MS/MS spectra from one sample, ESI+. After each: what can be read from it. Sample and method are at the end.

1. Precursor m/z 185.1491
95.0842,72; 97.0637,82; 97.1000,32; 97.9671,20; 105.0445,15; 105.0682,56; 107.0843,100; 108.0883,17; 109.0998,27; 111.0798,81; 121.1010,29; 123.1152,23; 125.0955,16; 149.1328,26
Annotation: No formula scored well. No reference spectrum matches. It comes off at 9.6 min.

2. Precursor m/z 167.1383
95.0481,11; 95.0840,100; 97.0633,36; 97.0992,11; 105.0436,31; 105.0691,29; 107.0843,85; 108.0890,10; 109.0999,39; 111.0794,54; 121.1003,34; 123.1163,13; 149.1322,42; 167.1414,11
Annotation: Low-mass fragments fit 97.0992 C7H13+. No formula scored well. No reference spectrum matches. It comes off at 9.6 min.

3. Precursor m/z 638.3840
99.0793,3 C6H11O+; 102.0665,28 C3H8N3O+; 117.0901,11 C6H13O2+; 124.0799,24; 133.0853,37; 144.0757,9; 146.0930,10; 155.0987,6; 166.0900,6; 168.1070,5; 177.1119,14; 188.1024,4; 221.1386,6; 638.3875,100 C33H53N5NaO6+ precursor
Annotation: C33H53N5NaO6+; most likely C33H53N5O6 as [M+Na]+. No structure assigned. This ion alone may not settle the call. It comes off at 9.7 min.

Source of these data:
Source: Photorhabdus or Xenorhabdus
Instrument: impact
Preparation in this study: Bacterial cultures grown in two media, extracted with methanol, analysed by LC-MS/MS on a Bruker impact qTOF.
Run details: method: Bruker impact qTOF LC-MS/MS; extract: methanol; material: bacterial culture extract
Dataset: PhotoXeno Thai screen
Repository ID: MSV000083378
